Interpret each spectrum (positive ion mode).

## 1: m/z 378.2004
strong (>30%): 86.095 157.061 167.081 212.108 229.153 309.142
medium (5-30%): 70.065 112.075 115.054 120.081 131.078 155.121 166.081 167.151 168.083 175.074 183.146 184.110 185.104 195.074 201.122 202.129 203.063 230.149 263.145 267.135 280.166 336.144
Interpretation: Likely magnesium adduct ion: MgC18H30N2O5+. (p = 0.60). RT = 155 s

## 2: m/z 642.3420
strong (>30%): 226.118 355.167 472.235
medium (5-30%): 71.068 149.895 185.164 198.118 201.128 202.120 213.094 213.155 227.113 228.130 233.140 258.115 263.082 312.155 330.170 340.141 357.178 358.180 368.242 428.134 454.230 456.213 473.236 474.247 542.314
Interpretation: Tentative composition C28H48N7O10+. This scan alone may not settle the call. (p = 0.68). RT = 145 s.
Peak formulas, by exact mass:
185.164 C10H21N2O+
201.128 C14H17O+
202.120 C8H16N3O3+
226.118 C10H16N3O3+
228.130 C5H18N5O5+
355.167 C13H27N2O9+
428.134 C17H22N3O10+

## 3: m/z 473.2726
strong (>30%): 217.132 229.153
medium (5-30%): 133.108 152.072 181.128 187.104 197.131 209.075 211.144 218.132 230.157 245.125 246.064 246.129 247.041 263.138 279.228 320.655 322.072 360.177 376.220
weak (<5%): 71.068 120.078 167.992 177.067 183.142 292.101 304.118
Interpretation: Likely formula C25H36N4O5 ([M+H]+, ion C25H37N4O5+). This scan alone may not settle the call. (p = 0.77). RT = 170 s.
Peak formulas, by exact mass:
133.108 C4H13N4O+
152.072 C8H10NO2+
177.067 C9H9N2O2+
181.128 C5H17N4O3+
211.144 C11H19N2O2+
217.132 C13H17N2O+
229.153 C11H21N2O3+
245.125 C9H17N4O4+
246.064 C15H8N3O+
246.129 C18H16N+
263.138 C14H19N2O3+
279.228 C13H31N2O4+
304.118 C16H18NO5+
360.177 C20H26NO5+
376.220 C20H30N3O4+ loss of C5H7NO
Chance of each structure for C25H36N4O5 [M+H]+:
14% CCC(C)C(NC(=O)C1CCCN1C(=O)C(Cc1ccccc1)NC(=O)C1CCCN1)C(=O)O (in silico)
86% something else

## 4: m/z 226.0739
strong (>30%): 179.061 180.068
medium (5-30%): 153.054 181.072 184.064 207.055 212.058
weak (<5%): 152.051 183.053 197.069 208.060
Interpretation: Likely calcium adduct ion: CaC6H18O6+. This scan alone may not settle the call. (p = 0.81). RT = 230 s

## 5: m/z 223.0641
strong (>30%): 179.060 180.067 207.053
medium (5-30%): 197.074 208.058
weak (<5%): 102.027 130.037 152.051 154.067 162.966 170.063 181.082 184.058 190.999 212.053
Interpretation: Likely calcium adduct ion: CaC10H15O3+. This scan alone may not settle the call. (p = 0.80). RT = 231 s

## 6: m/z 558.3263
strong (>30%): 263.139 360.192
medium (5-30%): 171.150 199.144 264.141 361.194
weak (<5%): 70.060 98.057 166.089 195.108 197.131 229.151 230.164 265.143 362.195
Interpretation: Likely CC(C)C(N)C(=O)NC(C(=O)N1CCCC1C(=O)N1CCCC1C(=O)NC(Cc1ccccc1)C(=O)O)C(C)C or a close isomer (C29H43N5O6, [M+H]+). (p = 0.78). RT = 166 s.
Peak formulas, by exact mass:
171.150 C9H19N2O+
195.108 C5H15N4O4+
199.144 C10H19N2O2+
263.139 C14H19N2O3+
360.192 C19H26N3O4+
Chance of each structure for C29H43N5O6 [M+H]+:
78% CC(C)C(N)C(=O)NC(C(=O)N1CCCC1C(=O)N1CCCC1C(=O)NC(Cc1ccccc1)C(=O)O)C(C)C
22% something else

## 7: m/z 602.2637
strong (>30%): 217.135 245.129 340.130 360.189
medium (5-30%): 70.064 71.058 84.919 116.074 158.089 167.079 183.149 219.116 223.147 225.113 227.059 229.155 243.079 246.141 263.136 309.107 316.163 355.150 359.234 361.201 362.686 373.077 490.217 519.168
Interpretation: Likely formula C29H39N5O7S ([M+H]+, ion C29H40N5O7S+). This scan alone may not settle the call. (p = 0.84). RT = 183 s.
Peak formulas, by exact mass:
70.064 C4H8N+
183.149 C10H19N2O+
229.155 C11H21N2O3+
245.129 C14H17N2O2+
263.136 C9H19N4O5+
Chance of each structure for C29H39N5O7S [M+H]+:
18% CSCCC(NC(=O)C1CCC(=O)N1)C(=O)N1CCCC1C(=O)NC(Cc1ccccc1)C(=O)N1CCCC1C(=O)O (in silico)
82% something else

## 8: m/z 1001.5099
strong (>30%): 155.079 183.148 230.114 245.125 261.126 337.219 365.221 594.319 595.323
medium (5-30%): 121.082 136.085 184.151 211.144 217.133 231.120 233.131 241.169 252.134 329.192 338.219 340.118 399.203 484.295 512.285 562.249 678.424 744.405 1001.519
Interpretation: Tentative composition C50H69N10O12+. This scan alone may not settle the call. (p = 0.72). RT = 175 s.
Peak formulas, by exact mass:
211.144 C11H19N2O2+
217.133 C13H17N2O+
241.169 C16H21N2+
1001.519 precursor
Chance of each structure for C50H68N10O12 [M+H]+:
19% CCC(C)C(NC(=O)C1CCCN1C(=O)CNC(=O)C1CCCN1C(=O)C(Cc1ccccc1)NC(=O)C1CCCN1C(=O)C(N)Cc1ccc(O)cc1)C(=O)N1CCCC1C(=O)NC(CC(N)=O)C(=O)O
81% something else

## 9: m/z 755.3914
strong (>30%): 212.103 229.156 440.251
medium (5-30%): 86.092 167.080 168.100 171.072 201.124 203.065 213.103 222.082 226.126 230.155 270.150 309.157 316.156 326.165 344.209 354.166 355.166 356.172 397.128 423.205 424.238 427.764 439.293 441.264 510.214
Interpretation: Likely formula C33H54N8O12 ([M+H]+, ion C33H55N8O12+). This scan alone may not settle the call. (p = 0.83). RT = 160 s.
Peak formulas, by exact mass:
201.124 C9H17N2O3+
212.103 C9H14N3O3+
222.082 C5H12N5O5+
229.156 C11H21N2O3+
230.155 C15H20NO+

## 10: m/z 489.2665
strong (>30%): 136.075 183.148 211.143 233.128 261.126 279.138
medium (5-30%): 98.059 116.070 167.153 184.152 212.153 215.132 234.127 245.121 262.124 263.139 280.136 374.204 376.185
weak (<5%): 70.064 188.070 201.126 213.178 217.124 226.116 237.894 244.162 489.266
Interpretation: Tentatively CC(C)CC(N)C(=O)N1CCCC1C(=O)NC(Cc1ccc(O)cc1)C(=O)N1CCCC1C(=O)O or a related isomer (C25H36N4O6, [M+H]+). Likely class: Polypeptides. (p = 0.52). RT = 149 s.
Peak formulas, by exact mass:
70.064 C4H8N+
98.059 C5H8NO+
116.070 C5H10NO2+
136.075 C8H10NO+
167.153 C10H19N2+
183.148 C10H19N2O+
201.126 C14H17O+
211.143 C11H19N2O2+
217.124 C14H17O2+
233.128 C13H17N2O2+
234.127 C17H16N+
262.124 C18H16NO+
263.139 C14H19N2O3+
279.138 C19H19O2+
280.136 C18H18NO2+
374.204 C20H28N3O4+
376.185 C19H26N3O5+
489.266 precursor
Chance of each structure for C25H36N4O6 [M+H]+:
34% CC(C)CC(N)C(=O)N1CCCC1C(=O)NC(Cc1ccc(O)cc1)C(=O)N1CCCC1C(=O)O
6% CCC(C)C(N)C(=O)N1CCCC1C(=O)NC(Cc1ccc(O)cc1)C(=O)N1CCCC1C(=O)O (in silico)
60% something else

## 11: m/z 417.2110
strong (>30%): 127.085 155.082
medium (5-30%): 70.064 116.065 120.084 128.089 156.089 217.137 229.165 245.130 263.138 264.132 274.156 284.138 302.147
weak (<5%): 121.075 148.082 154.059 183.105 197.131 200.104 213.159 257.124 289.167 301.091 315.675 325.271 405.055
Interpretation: Tentative composition C21H29N4O5+. This scan alone may not settle the call. (p = 0.70). RT = 149 s.
Peak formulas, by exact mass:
70.064 C4H8N+
121.075 C7H9N2+
127.085 C6H11N2O+
155.082 C7H11N2O2+
200.104 C8H14N3O3+
213.159 C11H21N2O2+
229.165 C10H21N4O2+
263.138 C14H19N2O3+
264.132 C13H18N3O3+
284.138 C16H18N3O2+
301.091 C14H13N4O4+
302.147 C16H20N3O3+
Chance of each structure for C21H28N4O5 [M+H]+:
20% NC(Cc1ccccc1)C(=O)N1CCCC1C(=O)NCC(=O)N1CCCC1C(=O)O
4% NCC(=O)N1CCCC1C(=O)NC(Cc1ccccc1)C(=O)N1CCCC1C(=O)O (in silico)
76% something else

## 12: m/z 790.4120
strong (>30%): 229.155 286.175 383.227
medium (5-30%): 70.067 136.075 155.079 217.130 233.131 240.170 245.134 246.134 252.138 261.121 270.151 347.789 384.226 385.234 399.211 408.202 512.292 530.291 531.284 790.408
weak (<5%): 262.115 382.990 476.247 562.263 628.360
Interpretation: Tentatively CCC(C)C(NC(=O)C1CCCN1C(=O)CNC(=O)C1CCCN1C(=O)C(Cc1ccccc1)NC(=O)C1CCCN1C(=O)C(N)Cc1ccc(O)cc1)C(=O)O or a related isomer (C41H55N7O9, [M+H]+). (p = 0.58). RT = 185 s.
Peak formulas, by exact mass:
70.067 C4H8N+
136.075 C8H10NO+
217.130 C8H17N4O3+
229.155 C11H21N2O3+
233.131 C18H17+
240.170 C12H22N3O2+
252.138 C17H18NO+
262.115 C8H16N5O5+
628.360 C35H46N7O4+
790.408 precursor
Chance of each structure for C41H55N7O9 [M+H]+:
58% CCC(C)C(NC(=O)C1CCCN1C(=O)CNC(=O)C1CCCN1C(=O)C(Cc1ccccc1)NC(=O)C1CCCN1C(=O)C(N)Cc1ccc(O)cc1)C(=O)O
3% CC(C)CC(NC(=O)C1CCCN1C(=O)CNC(=O)C1CCCN1C(=O)C(Cc1ccccc1)NC(=O)C1CCCN1C(=O)C(N)Cc1ccc(O)cc1)C(=O)O (in silico)
39% something else

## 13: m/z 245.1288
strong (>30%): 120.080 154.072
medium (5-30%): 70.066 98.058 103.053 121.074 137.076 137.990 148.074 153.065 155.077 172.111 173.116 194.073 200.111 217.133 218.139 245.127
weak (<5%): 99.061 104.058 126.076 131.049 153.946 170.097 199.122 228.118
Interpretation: Likely cyclo(L-Phe-D-Pro), O=C1NC(Cc2ccccc2)C(=O)N2CCCC12 or a close isomer (C14H16N2O2, [M+H]+). (p = 0.82). RT = 156 s.
Peak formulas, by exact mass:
70.066 C4H8N+
103.053 C8H7+
120.080 C8H10N+
148.074 C9H10NO+ loss of C5H7NO
153.065 C7H9N2O2+ loss of C7H8
172.111 C12H14N+ loss of C2H3NO2
199.122 C13H15N2+ loss of CH2O2
217.133 C13H17N2O+ loss of CO
245.127 precursor
Chance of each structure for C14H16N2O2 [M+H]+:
82% cyclo(L-Phe-D-Pro), O=C1NC(Cc2ccccc2)C(=O)N2CCCC12
18% something else

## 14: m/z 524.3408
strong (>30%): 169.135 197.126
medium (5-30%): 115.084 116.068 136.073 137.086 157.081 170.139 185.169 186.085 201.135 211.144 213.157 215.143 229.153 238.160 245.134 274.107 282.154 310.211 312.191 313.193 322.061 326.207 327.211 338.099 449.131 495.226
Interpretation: Tentative composition C26H46N5O6+. This scan alone may not settle the call. (p = 0.66). RT = 158 s.
Peak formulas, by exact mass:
169.135 C9H17N2O+
201.135 C8H17N4O2+
211.144 C11H19N2O2+
215.143 C15H19O+
229.153 C11H21N2O3+
238.160 C17H20N+
245.134 C19H17+
282.154 C12H20N5O3+
326.207 C16H28N3O4+
Chance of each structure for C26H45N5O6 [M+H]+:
37% CC(C)CC(NC(=O)C(N)C(C)C)C(=O)N1CCCC1C(=O)NC(C(=O)N1CCCC1C(=O)O)C(C)C
63% something else

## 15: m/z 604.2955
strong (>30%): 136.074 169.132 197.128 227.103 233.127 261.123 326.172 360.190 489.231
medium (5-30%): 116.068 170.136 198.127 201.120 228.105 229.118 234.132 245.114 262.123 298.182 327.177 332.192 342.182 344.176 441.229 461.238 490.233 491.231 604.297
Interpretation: Likely beta-casochemotide-1, CC(C)C(NC(=O)C1CCCN1C(=O)C(N)Cc1ccc(O)cc1)C(=O)NC(CCC(=O)O)C(=O)N1CCCC1C(=O)O or a close isomer (C29H41N5O9, [M+H]+). (p = 0.74). RT = 139 s.
Peak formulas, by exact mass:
197.128 C10H17N2O2+
198.127 C14H16N+
227.103 C10H15N2O4+
229.118 C10H17N2O4+
261.123 C14H17N2O3+
298.182 C19H24NO2+
332.192 C13H26N5O5+
342.182 C19H24N3O3+
344.176 C10H26N5O8+
461.238 C23H33N4O6+
489.231 C24H33N4O7+
604.297 precursor
Chance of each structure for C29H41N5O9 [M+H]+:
74% beta-casochemotide-1, CC(C)C(NC(=O)C1CCCN1C(=O)C(N)Cc1ccc(O)cc1)C(=O)NC(CCC(=O)O)C(=O)N1CCCC1C(=O)O
26% something else

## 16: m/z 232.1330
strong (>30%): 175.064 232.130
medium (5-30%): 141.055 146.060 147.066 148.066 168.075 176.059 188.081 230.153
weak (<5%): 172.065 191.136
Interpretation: Likely formula C14H17NO2 ([M+H]+, ion C14H18NO2+). This scan alone may not settle the call. (p = 0.90). RT = 214 s.
Peak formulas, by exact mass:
146.060 C9H8NO+ loss of C5H10O
Chance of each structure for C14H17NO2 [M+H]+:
16% 3-hydroxy-2-pentyl-1H-quinolin-4-one, CCCCCc1nc2ccccc2c(O)c1O (in silico)
84% something else

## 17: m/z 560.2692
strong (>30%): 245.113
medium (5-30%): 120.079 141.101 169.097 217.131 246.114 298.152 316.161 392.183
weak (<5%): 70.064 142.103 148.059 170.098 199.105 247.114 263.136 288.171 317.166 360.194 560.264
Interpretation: Likely CC(N)C(=O)N1CCCC1C(=O)NC(Cc1ccccc1)C(=O)N1CCCC1C(=O)NC(CCC(=O)O)C(=O)O or a close isomer (C27H37N5O8, [M+H]+). (p = 0.77). RT = 143 s.
Peak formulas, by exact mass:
169.097 C8H13N2O2+
245.113 C10H17N2O5+
316.161 C12H22N5O5+
Chance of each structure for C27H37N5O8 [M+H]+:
77% CC(N)C(=O)N1CCCC1C(=O)NC(Cc1ccccc1)C(=O)N1CCCC1C(=O)NC(CCC(=O)O)C(=O)O
23% something else

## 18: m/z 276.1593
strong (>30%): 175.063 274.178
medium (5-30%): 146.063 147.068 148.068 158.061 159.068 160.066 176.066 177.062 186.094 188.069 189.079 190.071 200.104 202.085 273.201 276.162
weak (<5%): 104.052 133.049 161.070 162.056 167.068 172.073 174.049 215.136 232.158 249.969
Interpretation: Likely formula C16H21NO3 ([M+H]+, ion C16H22NO3+). (p = 0.88). RT = 257 s.
Peak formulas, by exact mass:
158.061 C10H8NO+
188.069 C11H10NO2+ loss of C5H12O
202.085 C12H12NO2+ loss of C4H10O
276.162 precursor
Chance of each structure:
14% 2-heptyl-1,3-dihydroxyquinolin-4-one, CCCCCCCc1c(O)c(=O)c2ccccc2n1O as [M+H]+
11% 1-hydroxy-2-(7-hydroxyheptyl)quinolin-1-ium-4-ol, OCCCCCCCc1cc(O)c2ccccc2[n+]1O as [M+H]+
11% 3-hydroxy-2-(7-hydroxyheptyl)-1H-quinolin-4-one, OCCCCCCCc1nc2ccccc2c(O)c1O as [M+H]+ (in silico)
64% something else

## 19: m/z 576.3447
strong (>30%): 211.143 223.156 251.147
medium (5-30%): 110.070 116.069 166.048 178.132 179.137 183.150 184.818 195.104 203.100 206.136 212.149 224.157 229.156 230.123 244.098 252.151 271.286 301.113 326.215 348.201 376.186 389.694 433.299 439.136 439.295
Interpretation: Tentative composition C29H46N5O7+. This ion alone may not settle the call. (p = 0.55). RT = 156 s.
Peak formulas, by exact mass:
110.070 C5H8N3+
183.150 C10H19N2O+
211.143 C11H19N2O2+
212.149 C9H18N5O+
229.156 C11H21N2O3+
230.123 C8H16N5O3+
244.098 C14H14NO3+
271.286 C15H35N4+
301.113 C11H17N4O6+

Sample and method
Organism: Pseudomonas aeruginosa
Acquired on: microTOF LC
This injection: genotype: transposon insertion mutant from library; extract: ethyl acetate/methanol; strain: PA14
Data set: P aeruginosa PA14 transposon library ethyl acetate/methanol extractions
Keywords: proteomics
